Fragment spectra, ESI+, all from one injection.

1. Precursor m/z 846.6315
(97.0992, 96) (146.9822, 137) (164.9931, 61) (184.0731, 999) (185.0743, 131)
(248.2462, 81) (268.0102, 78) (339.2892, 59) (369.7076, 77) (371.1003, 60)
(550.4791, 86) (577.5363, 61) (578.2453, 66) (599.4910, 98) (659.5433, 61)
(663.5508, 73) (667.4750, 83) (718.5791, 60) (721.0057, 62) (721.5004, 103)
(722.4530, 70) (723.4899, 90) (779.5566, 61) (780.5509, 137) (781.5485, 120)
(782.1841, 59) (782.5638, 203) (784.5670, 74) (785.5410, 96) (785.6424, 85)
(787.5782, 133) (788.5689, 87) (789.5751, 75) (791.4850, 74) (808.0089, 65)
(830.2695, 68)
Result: Best ion formula, uncertain: C50H89NO7P+. This scan alone may not settle the call. (p = 0.72). RT = 9.4 min

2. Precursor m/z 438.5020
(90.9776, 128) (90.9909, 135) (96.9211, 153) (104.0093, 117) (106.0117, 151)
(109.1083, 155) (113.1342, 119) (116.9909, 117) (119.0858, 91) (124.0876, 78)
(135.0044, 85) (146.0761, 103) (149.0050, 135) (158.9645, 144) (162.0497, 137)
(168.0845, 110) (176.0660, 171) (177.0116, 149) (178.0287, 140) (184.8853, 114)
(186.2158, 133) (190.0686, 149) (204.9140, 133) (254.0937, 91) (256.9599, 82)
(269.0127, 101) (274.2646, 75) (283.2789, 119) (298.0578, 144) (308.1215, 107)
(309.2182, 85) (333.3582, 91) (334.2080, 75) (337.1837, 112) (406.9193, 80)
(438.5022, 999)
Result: Best ion formula, uncertain: C30H64N+. This scan alone may not settle the call. Much of the strong signal is not assigned to this ion. RT = 11.5 min

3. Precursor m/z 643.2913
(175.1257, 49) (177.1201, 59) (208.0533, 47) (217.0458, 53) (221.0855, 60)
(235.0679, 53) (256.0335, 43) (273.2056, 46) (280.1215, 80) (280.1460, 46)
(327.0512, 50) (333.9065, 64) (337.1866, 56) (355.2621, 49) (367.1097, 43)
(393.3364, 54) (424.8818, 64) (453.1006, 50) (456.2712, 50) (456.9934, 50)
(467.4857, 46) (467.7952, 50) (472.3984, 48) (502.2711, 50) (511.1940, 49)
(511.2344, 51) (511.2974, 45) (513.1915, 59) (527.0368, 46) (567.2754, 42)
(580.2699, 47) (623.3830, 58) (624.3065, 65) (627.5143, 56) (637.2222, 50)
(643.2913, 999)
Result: C33H50NaO7P2+; most likely C33H50O7P2 as [M+Na]+. No structure assigned. Likely class: Benzene and substituted derivatives. Another ion of the same compound would help confirm this. (p = 0.89). RT = 9.7 min

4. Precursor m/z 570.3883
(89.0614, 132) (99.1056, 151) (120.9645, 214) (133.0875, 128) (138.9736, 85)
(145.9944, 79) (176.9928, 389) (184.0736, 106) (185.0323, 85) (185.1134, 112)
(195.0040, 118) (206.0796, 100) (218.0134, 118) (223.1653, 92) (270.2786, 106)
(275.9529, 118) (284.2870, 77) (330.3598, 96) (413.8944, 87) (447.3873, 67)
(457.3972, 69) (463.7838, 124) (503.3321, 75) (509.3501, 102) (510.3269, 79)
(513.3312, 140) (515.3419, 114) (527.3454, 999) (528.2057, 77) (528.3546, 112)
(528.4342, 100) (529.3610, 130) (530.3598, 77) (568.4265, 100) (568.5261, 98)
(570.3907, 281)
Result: Likely the lipid LPE O-24:2 (C29H58NO6P, [M+Na]+). Another ion of the same compound would help confirm this. (p = 0.72). RT = 9.2 min

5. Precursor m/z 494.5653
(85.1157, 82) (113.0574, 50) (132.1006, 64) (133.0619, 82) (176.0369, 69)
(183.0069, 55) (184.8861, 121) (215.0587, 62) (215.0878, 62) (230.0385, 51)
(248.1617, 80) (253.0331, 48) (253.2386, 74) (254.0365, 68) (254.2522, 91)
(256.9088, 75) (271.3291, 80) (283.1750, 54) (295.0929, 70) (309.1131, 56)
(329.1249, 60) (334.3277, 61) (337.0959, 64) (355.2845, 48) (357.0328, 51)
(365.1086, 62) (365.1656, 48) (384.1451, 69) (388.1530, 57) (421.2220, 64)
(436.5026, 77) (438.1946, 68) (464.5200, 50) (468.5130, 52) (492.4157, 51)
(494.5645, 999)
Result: Best ion formula, uncertain: C34H72N+. RT = 10.4 min

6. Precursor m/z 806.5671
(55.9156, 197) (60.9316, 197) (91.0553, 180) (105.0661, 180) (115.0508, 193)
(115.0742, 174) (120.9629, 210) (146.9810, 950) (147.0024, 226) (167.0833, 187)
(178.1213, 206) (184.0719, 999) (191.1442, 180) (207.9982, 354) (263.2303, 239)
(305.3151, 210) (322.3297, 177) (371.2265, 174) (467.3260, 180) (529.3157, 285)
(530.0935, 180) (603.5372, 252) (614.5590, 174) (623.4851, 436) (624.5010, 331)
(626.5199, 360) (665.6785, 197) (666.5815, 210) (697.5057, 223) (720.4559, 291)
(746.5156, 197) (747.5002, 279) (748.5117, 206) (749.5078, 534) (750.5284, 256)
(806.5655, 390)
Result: Best ion formula, uncertain: C46H81NO8P+. RT = 10.0 min

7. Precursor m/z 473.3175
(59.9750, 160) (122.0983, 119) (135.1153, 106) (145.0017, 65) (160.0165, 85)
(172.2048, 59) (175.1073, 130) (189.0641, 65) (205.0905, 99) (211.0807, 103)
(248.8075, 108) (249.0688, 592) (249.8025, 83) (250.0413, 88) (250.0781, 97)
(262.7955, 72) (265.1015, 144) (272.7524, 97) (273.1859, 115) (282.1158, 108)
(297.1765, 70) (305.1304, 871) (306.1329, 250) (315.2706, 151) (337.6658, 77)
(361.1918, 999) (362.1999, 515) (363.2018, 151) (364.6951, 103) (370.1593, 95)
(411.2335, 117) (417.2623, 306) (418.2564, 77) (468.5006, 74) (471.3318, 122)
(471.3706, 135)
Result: C29H46O3P+; most likely C29H45O3P as [M+H]+. No structure assigned. RT = 9.7 min

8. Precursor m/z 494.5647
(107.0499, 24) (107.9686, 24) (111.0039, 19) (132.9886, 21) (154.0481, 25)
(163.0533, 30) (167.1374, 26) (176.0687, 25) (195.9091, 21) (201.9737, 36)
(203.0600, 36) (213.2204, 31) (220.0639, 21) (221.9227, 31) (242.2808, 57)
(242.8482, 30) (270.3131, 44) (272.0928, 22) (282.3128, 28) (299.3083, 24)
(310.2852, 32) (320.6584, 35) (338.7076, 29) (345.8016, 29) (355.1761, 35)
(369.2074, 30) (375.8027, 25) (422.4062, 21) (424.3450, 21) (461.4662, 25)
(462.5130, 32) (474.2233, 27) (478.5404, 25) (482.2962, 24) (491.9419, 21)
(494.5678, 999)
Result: Best ion formula, uncertain: C34H72N+. RT = 9.9 min

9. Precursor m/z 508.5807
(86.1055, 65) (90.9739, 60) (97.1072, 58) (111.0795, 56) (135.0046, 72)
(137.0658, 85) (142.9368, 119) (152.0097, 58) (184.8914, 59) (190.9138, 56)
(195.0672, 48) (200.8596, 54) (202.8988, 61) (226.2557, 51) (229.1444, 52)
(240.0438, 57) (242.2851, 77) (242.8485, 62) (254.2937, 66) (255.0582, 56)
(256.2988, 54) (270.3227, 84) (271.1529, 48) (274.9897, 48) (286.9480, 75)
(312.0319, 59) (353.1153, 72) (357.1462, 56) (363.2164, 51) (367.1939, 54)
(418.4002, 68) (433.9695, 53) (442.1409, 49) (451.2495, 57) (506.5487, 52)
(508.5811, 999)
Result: Best ion formula, uncertain: C35H74N+. RT = 10.3 min

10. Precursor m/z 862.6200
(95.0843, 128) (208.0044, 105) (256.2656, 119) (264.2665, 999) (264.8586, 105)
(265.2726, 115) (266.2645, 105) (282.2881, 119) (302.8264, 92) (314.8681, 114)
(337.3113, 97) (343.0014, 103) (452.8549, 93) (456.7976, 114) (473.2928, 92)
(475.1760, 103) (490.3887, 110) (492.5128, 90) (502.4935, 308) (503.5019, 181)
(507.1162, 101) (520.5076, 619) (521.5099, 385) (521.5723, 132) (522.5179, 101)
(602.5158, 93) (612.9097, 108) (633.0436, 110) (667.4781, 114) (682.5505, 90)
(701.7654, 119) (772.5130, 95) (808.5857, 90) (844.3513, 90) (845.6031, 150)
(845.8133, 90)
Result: Composition C46H88NO13+; not identified further. This scan alone may not settle the call. RT = 10.4 min

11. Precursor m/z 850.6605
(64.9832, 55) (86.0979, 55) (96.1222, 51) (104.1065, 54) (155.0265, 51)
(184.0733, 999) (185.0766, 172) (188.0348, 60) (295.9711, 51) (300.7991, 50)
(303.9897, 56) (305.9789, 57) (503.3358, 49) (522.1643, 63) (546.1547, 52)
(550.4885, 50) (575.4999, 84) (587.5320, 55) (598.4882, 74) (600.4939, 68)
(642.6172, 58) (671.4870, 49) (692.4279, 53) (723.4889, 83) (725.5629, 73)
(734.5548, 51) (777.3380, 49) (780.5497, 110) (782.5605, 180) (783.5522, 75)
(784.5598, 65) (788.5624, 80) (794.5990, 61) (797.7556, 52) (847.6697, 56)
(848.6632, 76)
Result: Tentatively the lipid PC O-42:5 (C50H92NO7P, [M+H]+). This scan alone may not settle the call. (p = 0.65). RT = 9.4 min

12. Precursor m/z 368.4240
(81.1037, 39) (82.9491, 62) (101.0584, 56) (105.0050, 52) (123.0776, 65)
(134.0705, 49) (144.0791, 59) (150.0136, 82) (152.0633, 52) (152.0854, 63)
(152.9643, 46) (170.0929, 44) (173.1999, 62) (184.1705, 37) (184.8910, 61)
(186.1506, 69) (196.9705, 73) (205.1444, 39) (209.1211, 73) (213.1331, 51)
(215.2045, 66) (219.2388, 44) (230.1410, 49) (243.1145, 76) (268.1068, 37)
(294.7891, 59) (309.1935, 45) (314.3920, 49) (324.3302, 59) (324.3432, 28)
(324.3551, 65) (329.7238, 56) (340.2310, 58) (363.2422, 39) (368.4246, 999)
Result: Best ion formula, uncertain: C25H54N+. RT = 10.6 min

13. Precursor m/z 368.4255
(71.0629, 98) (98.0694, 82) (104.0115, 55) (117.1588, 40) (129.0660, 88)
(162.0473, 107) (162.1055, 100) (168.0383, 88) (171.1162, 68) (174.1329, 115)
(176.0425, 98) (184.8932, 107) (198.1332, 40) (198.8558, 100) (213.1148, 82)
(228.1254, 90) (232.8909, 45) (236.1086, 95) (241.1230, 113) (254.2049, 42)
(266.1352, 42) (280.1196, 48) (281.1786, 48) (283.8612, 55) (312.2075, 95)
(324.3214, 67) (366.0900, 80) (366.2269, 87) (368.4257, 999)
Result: Best ion formula, uncertain: C25H54N+. This scan alone may not settle the call. RT = 11.1 min

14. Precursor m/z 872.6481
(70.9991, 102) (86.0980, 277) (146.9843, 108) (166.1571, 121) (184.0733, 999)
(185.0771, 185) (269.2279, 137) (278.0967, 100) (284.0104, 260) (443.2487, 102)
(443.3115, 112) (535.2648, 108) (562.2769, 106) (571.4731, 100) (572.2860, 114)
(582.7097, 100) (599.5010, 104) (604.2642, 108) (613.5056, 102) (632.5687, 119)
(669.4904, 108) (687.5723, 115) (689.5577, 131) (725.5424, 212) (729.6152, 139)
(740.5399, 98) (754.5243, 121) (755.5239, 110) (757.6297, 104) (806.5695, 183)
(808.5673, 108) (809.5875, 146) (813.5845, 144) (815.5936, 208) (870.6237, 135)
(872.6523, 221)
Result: Best ion formula, uncertain: C50H92NNaO7P+. Likely class: Glycerophospholipids. Another ion of the same compound would help confirm this. (p = 0.77). RT = 9.3 min

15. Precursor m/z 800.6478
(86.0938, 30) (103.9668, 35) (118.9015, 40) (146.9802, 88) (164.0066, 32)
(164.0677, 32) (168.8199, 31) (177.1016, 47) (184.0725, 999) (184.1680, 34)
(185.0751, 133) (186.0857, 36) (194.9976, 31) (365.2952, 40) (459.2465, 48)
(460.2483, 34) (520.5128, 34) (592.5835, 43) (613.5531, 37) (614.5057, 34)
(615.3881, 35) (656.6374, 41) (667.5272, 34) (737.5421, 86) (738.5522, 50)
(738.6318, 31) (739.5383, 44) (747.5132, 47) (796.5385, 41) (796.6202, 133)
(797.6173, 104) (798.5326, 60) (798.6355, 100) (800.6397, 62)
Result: Likely the lipid PC O-38:2 (C46H90NO7P, [M+H]+). (p = 0.74). RT = 9.7 min

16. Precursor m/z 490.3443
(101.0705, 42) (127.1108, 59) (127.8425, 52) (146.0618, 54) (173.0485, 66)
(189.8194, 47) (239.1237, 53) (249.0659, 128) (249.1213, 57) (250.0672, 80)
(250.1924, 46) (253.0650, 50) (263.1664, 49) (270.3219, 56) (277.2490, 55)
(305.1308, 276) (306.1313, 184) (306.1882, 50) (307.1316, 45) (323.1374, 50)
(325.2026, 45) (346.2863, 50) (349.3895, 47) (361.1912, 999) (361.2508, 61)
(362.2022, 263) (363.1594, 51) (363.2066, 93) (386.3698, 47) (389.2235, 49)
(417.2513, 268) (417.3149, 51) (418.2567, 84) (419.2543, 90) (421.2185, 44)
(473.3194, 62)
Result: Best ion formula, uncertain: C29H49NO3P+. Likely class: Benzene and substituted derivatives. This scan alone may not settle the call. (p = 0.76). RT = 9.7 min.
Ranked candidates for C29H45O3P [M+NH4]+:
29% bis(2,4-ditert-butylphenyl) methyl phosphite, COP(Oc1ccc(C(C)(C)C)cc1C(C)(C)C)Oc1ccc(C(C)(C)C)cc1C(C)(C)C
8% CC(C)(C)c1ccc(OP(C)(=O)Oc2ccc(C(C)(C)C)cc2C(C)(C)C)c(C(C)(C)C)c1
63% none of these

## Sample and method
Organism or sample type: Homo sapiens
MS platform: maXis
Study design: Cross-sectional and some longitudinal sputum samples from adult patients were profiled by untargeted LC-MS/MS to relate sputum metabolome to disease severity and microbiome. Samples were extracted with ethyl acetate/methanol and with ethanol.
Material: sputum
Method: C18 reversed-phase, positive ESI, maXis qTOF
Dataset: Cross Sectional CF Sputum Samples
Repository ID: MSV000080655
